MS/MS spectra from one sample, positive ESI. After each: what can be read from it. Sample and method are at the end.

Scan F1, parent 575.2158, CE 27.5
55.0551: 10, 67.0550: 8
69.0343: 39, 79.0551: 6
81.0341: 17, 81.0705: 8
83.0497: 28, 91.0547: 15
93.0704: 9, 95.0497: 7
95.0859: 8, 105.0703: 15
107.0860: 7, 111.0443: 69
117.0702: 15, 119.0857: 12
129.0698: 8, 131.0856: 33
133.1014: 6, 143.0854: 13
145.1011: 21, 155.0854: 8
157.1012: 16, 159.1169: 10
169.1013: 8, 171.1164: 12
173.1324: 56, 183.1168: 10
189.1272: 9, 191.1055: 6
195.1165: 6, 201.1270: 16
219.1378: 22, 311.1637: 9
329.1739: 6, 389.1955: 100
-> Formula candidates: C26H39O12S+, score 0.80. The first would be C26H38O12S as [M+H]+. If C26H39O12S+: fragment formulas: 389.1955 C22H29O6+, 311.1637 C20H23O3+, 219.1378 C14H19O2+, 201.1270 C14H17O+, 195.1165 C15H15+, 189.1272 C13H17O+, 183.1168 C14H15+, 173.1324 C13H17+, 171.1164 C13H15+, 169.1013 C13H13+, 159.1169 C12H15+, 157.1012 C12H13+, 155.0854 C12H11+, 145.1011 C11H13+, 143.0854 C11H11+, 133.1014 C10H13+, 131.0856 C10H11+, 129.0698 C10H9+, 119.0857 C9H11+, 117.0702 C9H9+, 111.0443 C6H7O2+, 107.0860 C8H11+, 105.0703 C8H9+, 95.0859 C7H11+, 95.0497 C6H7O+, 93.0704 C7H9+, 91.0547 C7H7+, 83.0497 C5H7O+, 81.0705 C6H9+, 81.0341 C5H5O+, 79.0551 C6H7+, 69.0343 C4H5O+, 67.0550 C5H7+, 55.0551 C4H7+. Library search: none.

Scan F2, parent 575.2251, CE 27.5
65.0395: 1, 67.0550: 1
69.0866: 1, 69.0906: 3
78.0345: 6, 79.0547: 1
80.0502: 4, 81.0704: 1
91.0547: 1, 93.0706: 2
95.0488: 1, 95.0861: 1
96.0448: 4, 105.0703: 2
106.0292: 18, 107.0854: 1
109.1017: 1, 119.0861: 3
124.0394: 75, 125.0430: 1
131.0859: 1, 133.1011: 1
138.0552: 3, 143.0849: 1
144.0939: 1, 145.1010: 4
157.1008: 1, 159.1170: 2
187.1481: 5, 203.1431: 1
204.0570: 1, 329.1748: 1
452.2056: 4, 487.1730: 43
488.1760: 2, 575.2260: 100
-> Small ions: 145.1010 C11H13+, 124.0394 C6H6NO2+, 96.0448 C5H6NO+, 78.0345 C5H4N+. No confident formula. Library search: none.

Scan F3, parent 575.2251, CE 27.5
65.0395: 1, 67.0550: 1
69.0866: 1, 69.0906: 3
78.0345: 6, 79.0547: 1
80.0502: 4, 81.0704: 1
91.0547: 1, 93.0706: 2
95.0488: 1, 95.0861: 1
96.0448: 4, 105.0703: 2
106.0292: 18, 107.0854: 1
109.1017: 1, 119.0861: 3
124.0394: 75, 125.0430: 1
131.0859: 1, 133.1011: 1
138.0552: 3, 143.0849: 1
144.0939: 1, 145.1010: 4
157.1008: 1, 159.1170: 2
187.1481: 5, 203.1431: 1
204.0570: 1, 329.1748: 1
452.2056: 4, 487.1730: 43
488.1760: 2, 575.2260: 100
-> Small ions: 145.1010 C11H13+, 124.0394 C6H6NO2+, 96.0448 C5H6NO+, 78.0345 C5H4N+. No confident formula. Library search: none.

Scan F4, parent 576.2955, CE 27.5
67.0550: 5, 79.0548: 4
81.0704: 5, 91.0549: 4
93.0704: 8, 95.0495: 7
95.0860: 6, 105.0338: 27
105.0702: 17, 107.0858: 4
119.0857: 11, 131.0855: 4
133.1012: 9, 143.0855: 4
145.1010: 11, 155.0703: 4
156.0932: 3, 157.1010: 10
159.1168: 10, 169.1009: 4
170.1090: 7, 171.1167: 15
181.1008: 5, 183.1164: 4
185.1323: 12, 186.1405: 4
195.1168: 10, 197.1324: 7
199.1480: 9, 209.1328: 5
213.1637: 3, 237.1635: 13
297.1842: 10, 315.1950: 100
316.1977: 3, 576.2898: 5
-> C34H42NO7+; most likely C34H38O7 as [M+NH4]+. No structure assigned. Estimated probability 0.85.
Assigned peaks: 67.0550 = C5H7+ | 79.0548 = C6H7+ | 81.0704 = C6H9+ | 91.0549 = C7H7+ | 93.0704 = C7H9+ | 95.0495 = C6H7O+ | 95.0860 = C7H11+ | 105.0338 = C7H5O+ | 105.0702 = C8H9+ | 107.0858 = C8H11+ | 119.0857 = C9H11+ | 131.0855 = C10H11+ | 133.1012 = C10H13+ | 143.0855 = C11H11+ | 145.1010 = C11H13+ | 155.0703 = C8H11O3+ | 157.1010 = C12H13+ | 159.1168 = C12H15+ | 171.1167 = C13H15+ | 181.1008 = C14H13+ | 185.1323 = C14H17+ | 195.1168 = C15H15+ | 197.1324 = C15H17+ | 199.1480 = C15H19+ | 209.1328 = C16H17+ | 237.1635 = C18H21+ | 297.1842 = C20H25O2+ | 315.1950 = C20H27O3+ | 576.2898 = precursor

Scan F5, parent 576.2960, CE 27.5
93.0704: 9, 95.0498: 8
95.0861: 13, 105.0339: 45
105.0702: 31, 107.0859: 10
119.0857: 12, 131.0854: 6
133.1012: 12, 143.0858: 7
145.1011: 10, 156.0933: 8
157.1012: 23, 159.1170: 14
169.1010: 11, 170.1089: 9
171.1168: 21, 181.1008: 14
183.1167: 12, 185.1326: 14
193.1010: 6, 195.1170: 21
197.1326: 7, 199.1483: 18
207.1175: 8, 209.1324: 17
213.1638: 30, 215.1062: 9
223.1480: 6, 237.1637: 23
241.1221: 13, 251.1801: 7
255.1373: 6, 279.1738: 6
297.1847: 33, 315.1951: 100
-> C34H42NO7+; most likely C34H38O7 as [M+NH4]+. No structure assigned. Estimated probability 0.85.
Assigned peaks: 93.0704 = C7H9+ | 95.0498 = C6H7O+ | 95.0861 = C7H11+ | 105.0339 = C7H5O+ | 105.0702 = C8H9+ | 107.0859 = C8H11+ | 119.0857 = C9H11+ | 131.0854 = C10H11+ | 133.1012 = C10H13+ | 143.0858 = C11H11+ | 145.1011 = C11H13+ | 157.1012 = C12H13+ | 159.1170 = C12H15+ | 169.1010 = C13H13+ | 171.1168 = C13H15+ | 181.1008 = C14H13+ | 183.1167 = C14H15+ | 185.1326 = C14H17+ | 193.1010 = C15H13+ | 195.1170 = C15H15+ | 197.1326 = C15H17+ | 199.1483 = C15H19+ | 207.1175 = C16H15+ | 209.1324 = C16H17+ | 213.1638 = C16H21+ | 215.1062 = C14H15O2+ | 223.1480 = C17H19+ | 237.1637 = C18H21+ | 241.1221 = C16H17O2+ | 251.1801 = C19H23+ | 279.1738 = C20H23O+ | 297.1847 = C20H25O2+ | 315.1951 = C20H27O3+

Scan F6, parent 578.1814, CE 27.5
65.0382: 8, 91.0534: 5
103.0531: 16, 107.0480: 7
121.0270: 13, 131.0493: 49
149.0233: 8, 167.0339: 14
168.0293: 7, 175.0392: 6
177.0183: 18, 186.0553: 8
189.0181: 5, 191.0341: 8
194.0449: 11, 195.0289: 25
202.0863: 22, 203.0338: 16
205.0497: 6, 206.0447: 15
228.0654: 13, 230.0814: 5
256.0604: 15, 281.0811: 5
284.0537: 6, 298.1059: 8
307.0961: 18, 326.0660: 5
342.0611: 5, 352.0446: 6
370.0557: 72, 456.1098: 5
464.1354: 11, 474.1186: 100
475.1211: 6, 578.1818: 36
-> Formula candidates: C34H28NO8+, score 0.63. If C34H28NO8+: main product ions: 474.1186 C26H20NO8+, 464.1354 C25H22NO8+, 456.1098 C26H18NO7+, 370.0557 C18H12NO8+, 352.0446 C18H10NO7+, 342.0611 C17H12NO7+, 326.0660 C17H12NO6+, 307.0961 C19H15O4+, 281.0811 C17H13O4+, 256.0604 C14H10NO4+, 230.0814 C13H12NO3+, 228.0654 C13H10NO3+, 206.0447 C10H8NO4+, 205.0497 C11H9O4+, 203.0338 C11H7O4+, 202.0863 C12H12NO2+, 195.0289 C9H7O5+, 194.0449 C9H8NO4+, 191.0341 C10H7O4+, 186.0553 C11H8NO2+, 177.0183 C9H5O4+, 175.0392 C10H7O3+, 168.0293 C7H6NO4+, 167.0339 C8H7O4+, 149.0233 C8H5O3+, 131.0493 C9H7O+, 91.0534 C7H7+, 65.0382 C5H5+. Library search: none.

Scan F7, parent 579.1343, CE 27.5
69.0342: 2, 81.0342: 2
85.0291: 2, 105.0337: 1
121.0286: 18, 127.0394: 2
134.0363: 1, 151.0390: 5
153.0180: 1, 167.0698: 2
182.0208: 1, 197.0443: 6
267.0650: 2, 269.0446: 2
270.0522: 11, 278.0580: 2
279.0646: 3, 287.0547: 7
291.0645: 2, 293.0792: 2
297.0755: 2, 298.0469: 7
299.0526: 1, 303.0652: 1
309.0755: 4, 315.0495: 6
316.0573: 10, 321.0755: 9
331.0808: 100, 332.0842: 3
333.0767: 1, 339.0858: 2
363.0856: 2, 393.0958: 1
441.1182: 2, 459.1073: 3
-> Likely tricin 7-(6-malonylglucoside), COc1cc(-c2cc(=O)c3c(O)cc(OC4OC(COC(=O)CC(=O)O)C(O)C(O)C4O)cc3o2)cc(OC)c1O or a close isomer (C26H26O15, [M+H]+). Likely class: Flavonoids. Estimated probability 0.74.
Chance of each structure: COc1cc(-c2[o+]c3cc(O)cc(O)c3cc2OC2OC(COC(=O)CC(=O)O)C(O)C(O)C2O)cc(OC)c1O as [M]+ 0.19 | tricin 7-(6-malonylglucoside), COc1cc(-c2cc(=O)c3c(O)cc(OC4OC(COC(=O)CC(=O)O)C(O)C(O)C4O)cc3o2)cc(OC)c1O as [M+H]+ 0.10 | none of these 0.71
Assigned peaks: 121.0286 = C7H5O2+ | 151.0390 = C8H7O3+ | 197.0443 = C9H9O5+ | 270.0522 = C15H10O5+• | 287.0547 = C15H11O6+ | 315.0495 = C16H11O7+ | 321.0755 = C19H13O5+ | 331.0808 = C17H15O7+

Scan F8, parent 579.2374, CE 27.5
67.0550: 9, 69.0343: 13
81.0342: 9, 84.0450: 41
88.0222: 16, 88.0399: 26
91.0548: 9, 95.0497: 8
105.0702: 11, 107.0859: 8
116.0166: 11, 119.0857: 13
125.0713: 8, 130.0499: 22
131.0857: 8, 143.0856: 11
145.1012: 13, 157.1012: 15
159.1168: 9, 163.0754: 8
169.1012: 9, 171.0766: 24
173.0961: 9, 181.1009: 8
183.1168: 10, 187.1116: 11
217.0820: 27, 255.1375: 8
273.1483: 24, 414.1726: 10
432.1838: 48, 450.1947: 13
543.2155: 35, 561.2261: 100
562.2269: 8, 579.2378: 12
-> Mass differences fit H2O to 561.2261, 2 H2O to 543.2155, C5H7NO3 to 450.1947. Small ions: 171.0766 C7H11N2O3+, 169.1012 C13H13+, 159.1168 C12H15+, 157.1012 C12H13+, 145.1012 C11H13+, 143.0856 C11H11+, 131.0857 C10H11+, 130.0499 C5H8NO3+, 125.0713 C6H9N2O+, 119.0857 C9H11+, 107.0859 C8H11+, 105.0702 C8H9+, 95.0497 C6H7O+, 91.0548 C7H7+, 88.0399 C3H6NO2+, 84.0450 C4H6NO+, 81.0342 C5H5O+. Often a marker: 84.0450 (glutamate or glutamine fragment); isomers are possible. No confident formula. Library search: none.

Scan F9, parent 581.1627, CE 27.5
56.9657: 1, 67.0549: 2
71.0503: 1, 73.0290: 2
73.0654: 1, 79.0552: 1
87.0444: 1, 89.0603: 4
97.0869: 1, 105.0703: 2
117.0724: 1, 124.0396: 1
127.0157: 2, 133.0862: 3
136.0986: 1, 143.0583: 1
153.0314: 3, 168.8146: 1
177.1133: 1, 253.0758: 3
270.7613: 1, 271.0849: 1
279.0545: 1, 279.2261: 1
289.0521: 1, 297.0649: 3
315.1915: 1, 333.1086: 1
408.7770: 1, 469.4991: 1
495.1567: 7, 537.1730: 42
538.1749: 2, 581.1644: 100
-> C28H30NaO12+; most likely C28H30O12 as [M+Na]+. No structure assigned. Estimated probability 0.88.
Assigned peaks: 73.0290 = C3H5O2+ | 89.0603 = C4H9O2+ | 105.0703 = C8H9+ | 127.0157 = C7H4NaO+ | 133.0862 = C6H13O3+ | 153.0314 = C9H6NaO+ | 537.1730 = C27H30NaO10+ (loss of CO2) | 581.1644 = precursor

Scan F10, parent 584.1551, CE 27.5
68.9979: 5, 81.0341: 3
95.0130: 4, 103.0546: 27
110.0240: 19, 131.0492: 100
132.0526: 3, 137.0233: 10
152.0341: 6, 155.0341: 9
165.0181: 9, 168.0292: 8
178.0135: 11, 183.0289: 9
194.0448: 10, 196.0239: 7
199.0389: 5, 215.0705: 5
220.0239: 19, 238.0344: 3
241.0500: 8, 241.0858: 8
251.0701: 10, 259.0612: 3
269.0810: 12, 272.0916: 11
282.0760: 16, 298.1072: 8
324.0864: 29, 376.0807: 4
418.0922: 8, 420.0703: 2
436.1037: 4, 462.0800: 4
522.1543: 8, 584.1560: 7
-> Formula candidates: C32H26NO10+, score 0.86. The first would be C32H25NO10 as [M+H]+. If C32H26NO10+: peaks explained: 522.1543 C31H24NO7+, 418.0922 C23H16NO7+, 324.0864 C18H14NO5+, 298.1072 C17H16NO4+, 282.0760 C16H12NO4+, 272.0916 C15H14NO4+, 269.0810 C16H13O4+, 251.0701 C16H11O3+, 241.0858 C15H13O3+, 241.0500 C14H9O4+, 220.0239 C10H6NO5+, 215.0705 C13H11O3+, 199.0389 C12H7O3+, 196.0239 C8H6NO5+, 194.0448 C9H8NO4+, 183.0289 C8H7O5+, 168.0292 C7H6NO4+, 165.0181 C8H5O4+, 155.0341 C7H7O4+, 152.0341 C7H6NO3+, 137.0233 C7H5O3+, 131.0492 C9H7O+, 110.0240 C5H4NO2+, 103.0546 C8H7+, 95.0130 C5H3O2+, 68.9979 C3HO2+. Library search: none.

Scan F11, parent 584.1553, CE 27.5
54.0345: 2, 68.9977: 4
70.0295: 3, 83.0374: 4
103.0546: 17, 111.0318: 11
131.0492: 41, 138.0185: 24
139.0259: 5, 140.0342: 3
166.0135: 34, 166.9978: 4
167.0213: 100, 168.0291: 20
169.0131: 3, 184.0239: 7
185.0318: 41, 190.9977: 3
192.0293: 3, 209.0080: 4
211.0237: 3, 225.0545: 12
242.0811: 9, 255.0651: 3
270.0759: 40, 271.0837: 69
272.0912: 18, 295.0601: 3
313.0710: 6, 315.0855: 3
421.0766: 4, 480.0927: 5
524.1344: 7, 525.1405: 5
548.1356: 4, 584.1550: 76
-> Formula candidates: C32H26NO10+, score 0.86. The first would be C32H25NO10 as [M+H]+. If C32H26NO10+: assigned ions: 548.1356 C32H22NO8+, 524.1344 C30H22NO8+, 480.0927 C24H18NO10+, 313.0710 C17H13O6+, 272.0912 C15H14NO4+, 270.0759 C15H12NO4+, 242.0811 C14H12NO3+, 225.0545 C14H9O3+, 184.0239 C7H6NO5+, 168.0291 C7H6NO4+, 166.0135 C7H4NO4+, 138.0185 C6H4NO3+, 131.0492 C9H7O+, 103.0546 C8H7+. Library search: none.

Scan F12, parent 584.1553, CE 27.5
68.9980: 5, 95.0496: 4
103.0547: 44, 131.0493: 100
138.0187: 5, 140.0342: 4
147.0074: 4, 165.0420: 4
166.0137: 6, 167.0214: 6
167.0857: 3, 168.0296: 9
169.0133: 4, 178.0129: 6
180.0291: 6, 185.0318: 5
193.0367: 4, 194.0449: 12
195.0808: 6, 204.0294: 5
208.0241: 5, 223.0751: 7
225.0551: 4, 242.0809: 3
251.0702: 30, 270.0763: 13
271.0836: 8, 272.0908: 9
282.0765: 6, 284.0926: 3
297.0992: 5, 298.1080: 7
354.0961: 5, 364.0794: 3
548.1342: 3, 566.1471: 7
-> Formula candidates: C32H26NO10+, score 0.89. The first would be C32H25NO10 as [M+H]+. If C32H26NO10+: main product ions: 566.1471 C32H24NO9+, 298.1080 C17H16NO4+, 282.0765 C16H12NO4+, 270.0763 C15H12NO4+, 251.0702 C16H11O3+, 223.0751 C15H11O2+, 208.0241 C9H6NO5+, 204.0294 C10H6NO4+, 195.0808 C14H11O+, 194.0449 C9H8NO4+, 180.0291 C8H6NO4+, 168.0296 C7H6NO4+, 166.0137 C7H4NO4+, 138.0187 C6H4NO3+, 131.0493 C9H7O+, 103.0547 C8H7+, 95.0496 C6H7O+, 68.9980 C3HO2+. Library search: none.

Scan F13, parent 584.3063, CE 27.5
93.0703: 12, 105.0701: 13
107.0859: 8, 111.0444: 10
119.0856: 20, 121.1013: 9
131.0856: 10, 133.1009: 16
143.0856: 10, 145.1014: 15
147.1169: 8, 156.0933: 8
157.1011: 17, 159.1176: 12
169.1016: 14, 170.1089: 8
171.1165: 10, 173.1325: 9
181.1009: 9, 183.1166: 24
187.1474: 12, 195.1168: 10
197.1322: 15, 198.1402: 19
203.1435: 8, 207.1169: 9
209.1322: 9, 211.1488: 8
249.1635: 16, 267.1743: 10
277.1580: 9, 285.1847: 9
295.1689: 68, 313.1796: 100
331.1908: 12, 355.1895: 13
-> Ion formula probably C29H46NO11+. Estimated probability 0.82.
Assigned peaks: 93.0703 = C7H9+ | 105.0701 = C8H9+ | 107.0859 = C8H11+ | 111.0444 = C6H7O2+ | 119.0856 = C9H11+ | 121.1013 = C9H13+ | 131.0856 = C10H11+ | 133.1009 = C10H13+ | 143.0856 = C11H11+ | 145.1014 = C11H13+ | 147.1169 = C11H15+ | 157.1011 = C12H13+ | 159.1176 = C12H15+ | 169.1016 = C13H13+ | 171.1165 = C13H15+ | 173.1325 = C13H17+ | 181.1009 = C14H13+ | 183.1166 = C14H15+ | 195.1168 = C15H15+ | 197.1322 = C15H17+ | 198.1402 = C15H18+• | 203.1435 = C14H19O+ | 207.1169 = C16H15+ | 209.1322 = C16H17+ | 211.1488 = C16H19+ | 249.1635 = C19H21+ | 267.1743 = C19H23O+ | 285.1847 = C19H25O2+ | 295.1689 = C20H23O2+ | 313.1796 = C20H25O3+ | 331.1908 = C20H27O4+

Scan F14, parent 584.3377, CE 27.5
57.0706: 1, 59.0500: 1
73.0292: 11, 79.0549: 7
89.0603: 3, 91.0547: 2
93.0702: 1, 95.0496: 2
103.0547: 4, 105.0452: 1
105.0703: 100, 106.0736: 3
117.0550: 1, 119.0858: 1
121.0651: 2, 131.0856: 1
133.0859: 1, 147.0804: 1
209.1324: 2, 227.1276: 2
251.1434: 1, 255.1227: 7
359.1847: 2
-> Small ions: 105.0703 C8H9+, 79.0549 C6H7+. Formula candidates: C37H46NO5+, score 0.50. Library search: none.

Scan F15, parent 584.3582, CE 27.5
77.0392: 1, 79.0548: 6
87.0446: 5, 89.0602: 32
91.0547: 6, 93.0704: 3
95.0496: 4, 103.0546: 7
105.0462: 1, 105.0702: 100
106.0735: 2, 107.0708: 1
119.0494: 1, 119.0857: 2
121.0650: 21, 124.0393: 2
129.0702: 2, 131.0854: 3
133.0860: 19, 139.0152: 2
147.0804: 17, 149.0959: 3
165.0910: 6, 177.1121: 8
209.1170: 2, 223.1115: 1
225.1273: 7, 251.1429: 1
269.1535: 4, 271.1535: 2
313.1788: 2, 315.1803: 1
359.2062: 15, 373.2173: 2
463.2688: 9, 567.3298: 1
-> Formula candidates: C34H50NO7+, score 0.88. If C34H50NO7+: main product ions: 463.2688 C26H39O7+, 359.2062 C18H31O7+, 269.1535 C18H21O2+, 225.1273 C16H17O+, 165.0910 C10H13O2+, 147.0804 C10H11O+, 121.0650 C8H9O+, 105.0702 C8H9+, 103.0546 C8H7+, 91.0547 C7H7+, 87.0446 C4H7O2+, 79.0548 C6H7+. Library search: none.

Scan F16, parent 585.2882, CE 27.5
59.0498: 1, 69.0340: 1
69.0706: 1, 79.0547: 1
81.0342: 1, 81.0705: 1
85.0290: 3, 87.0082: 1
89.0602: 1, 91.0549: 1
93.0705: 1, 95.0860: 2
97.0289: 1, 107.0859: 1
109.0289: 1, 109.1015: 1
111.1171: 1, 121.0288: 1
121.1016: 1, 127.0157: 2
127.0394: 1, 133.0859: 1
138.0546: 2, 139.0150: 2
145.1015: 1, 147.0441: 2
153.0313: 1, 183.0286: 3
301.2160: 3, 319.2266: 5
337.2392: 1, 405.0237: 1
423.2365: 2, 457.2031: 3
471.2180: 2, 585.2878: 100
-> Mass differences fit C6H10O5 to 423.2365. Small ions: 145.1015 C11H13+, 133.0859 C6H13O3+, 127.0394 C6H7O3+, 121.1016 C9H13+, 111.1171 C8H15+, 109.1015 C8H13+, 109.0289 C6H5O2+, 107.0859 C8H11+, 97.0289 C5H5O2+, 95.0860 C7H11+, 93.0705 C7H9+, 91.0549 C7H7+, 89.0602 C4H9O2+, 87.0082 C3H3O3+, 85.0290 C4H5O2+, 81.0705 C6H9+, 79.0547 C6H7+, 69.0340 C4H5O+, 59.0498 C3H7O+. Often a marker: 133.0859 (polyethylene glycol unit), 91.0549 (benzyl or tropylium), 89.0602 (polyethylene glycol unit); isomers are possible. No confident formula. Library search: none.

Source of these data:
Study organism: Scutellaria barbata
Acquired on: Q Exactive
Study: Reference metabolome of Scutellaria barbata, several tissues, redundant spectra removed
